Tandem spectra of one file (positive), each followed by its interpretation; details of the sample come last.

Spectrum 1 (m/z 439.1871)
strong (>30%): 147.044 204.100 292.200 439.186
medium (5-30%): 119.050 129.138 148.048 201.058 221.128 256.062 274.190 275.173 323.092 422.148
Tentative composition C24H27N2O6+. This scan alone may not settle the call. Estimated probability 0.73. tR 2.7 min.
Peaks:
119.050: C8H7O+
129.138: C7H17N2+
147.044: C9H7O2+
204.100: C12H14NO2+
221.128: C12H17N2O2+
256.062: C14H10NO4+ (loss of C10H17NO2)
323.092: C19H15O5+ (loss of C5H12N2O)
439.186: C24H27N2O6+ (precursor)

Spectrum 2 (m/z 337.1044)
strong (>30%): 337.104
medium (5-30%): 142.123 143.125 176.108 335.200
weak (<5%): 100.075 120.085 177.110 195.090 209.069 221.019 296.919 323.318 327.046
Ion formula C18H18NaO5+; adduct and structure open. Another ion of the same compound would help confirm this. tR 2.7 min.

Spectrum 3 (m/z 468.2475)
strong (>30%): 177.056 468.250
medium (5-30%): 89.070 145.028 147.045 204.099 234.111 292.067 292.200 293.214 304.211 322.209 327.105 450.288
Ion C26H34N3O5+, likely [M+H]+ of C26H33N3O5; structure open. Estimated probability 0.74. tR 2.8 min.
Ranked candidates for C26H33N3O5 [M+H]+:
0.15 COc1cc(C=CC(=O)NCCCCNCCCNC(=O)C=Cc2ccc(O)cc2)ccc1O
0.08 COc1cc(C=CC(=O)N(CCCCN)CCCNC(=O)C=Cc2ccc(O)cc2)ccc1O
0.08 COc1cc(C=CC(=O)N(CCCN)CCCCNC(=O)C=Cc2ccc(O)cc2)ccc1O
0.05 COc1cc(C=CC(=O)NCCCNCCCCNC(=O)C=Cc2ccc(O)cc2)ccc1O
0.64 not listed
Peaks:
89.070: C3H9N2O+
145.028: C9H5O2+
147.045: C9H7O2+
468.250: C26H34N3O5+ (precursor)

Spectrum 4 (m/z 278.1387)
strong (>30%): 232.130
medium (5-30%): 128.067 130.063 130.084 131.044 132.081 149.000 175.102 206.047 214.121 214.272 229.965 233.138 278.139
Ion C15H20NO4+, likely [M+H]+ of C15H19NO4; structure open. tR 2.8 min.

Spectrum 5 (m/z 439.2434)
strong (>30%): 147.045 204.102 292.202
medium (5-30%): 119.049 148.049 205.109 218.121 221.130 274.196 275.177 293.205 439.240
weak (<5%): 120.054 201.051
[M+H]+ of C25H31N3O4; probably Dicoumaroyl Spermidine, O=C(C=Cc1ccc(O)cc1)NCCCCNCCCNC(=O)C=Cc1ccc(O)cc1 or a near isomer. The selected precursor is its M+1 isotope peak. Estimated probability 0.75. tR 2.8 min.

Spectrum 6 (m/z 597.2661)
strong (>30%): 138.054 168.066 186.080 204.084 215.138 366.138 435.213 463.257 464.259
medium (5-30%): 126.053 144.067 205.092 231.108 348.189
Tentative composition C28H41N2O12+. Estimated probability 0.55. tR 2.6 min.
Peaks:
138.054: C7H8NO2+
144.067: C6H10NO3+
168.066: C8H10NO3+
215.138: C10H19N2O3+
366.138: C14H24NO10+
435.213: C22H31N2O7+ (loss of C6H10O5)

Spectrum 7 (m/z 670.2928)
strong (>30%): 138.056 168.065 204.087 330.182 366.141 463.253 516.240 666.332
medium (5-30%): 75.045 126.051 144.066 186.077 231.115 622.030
Tentative composition C28H48NO17+. Estimated probability 0.57. tR 2.6 min.
Peaks:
75.045: C3H7O2+
138.056: C7H8NO2+
144.066: C6H10NO3+
168.065: C8H10NO3+
186.077: C8H12NO4+
204.087: C8H14NO5+
366.141: C14H24NO10+
463.253: C22H39O10+

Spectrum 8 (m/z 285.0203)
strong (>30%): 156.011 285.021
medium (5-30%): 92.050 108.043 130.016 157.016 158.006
[M+H]+ of C10H9ClN4O2S, probably Sulfachloropyridazine, Nc1ccc(S(=O)(=O)Nc2ccc(Cl)nn2)cc1. Estimated probability 0.88. tR 2.5 min.
Ranked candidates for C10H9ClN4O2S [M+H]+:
0.88 Sulfachloropyridazine, Nc1ccc(S(=O)(=O)Nc2ccc(Cl)nn2)cc1
0.04 Sulfaclozine, Nc1ccc(S(=O)(=O)Nc2cncc(Cl)n2)cc1
0.08 not listed
Peaks:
92.050: C6H6N+ (loss of C4H4ClN3O2S)
130.016: C4H5ClN3+ (loss of C6H5NO2S)
156.011: C6H6NO2S+ (loss of C4H4ClN3)
285.021: C10H10ClN4O2S+ (precursor)

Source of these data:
Species: Homo sapiens
Instrument: impact
Method: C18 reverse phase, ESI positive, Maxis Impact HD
Extract: ethanol-water (9:1)
Clinical group: healthy
Material: feces
Time: day 0
Study: Malawi Legume Study
Tags: Stool, metabolomics
Repository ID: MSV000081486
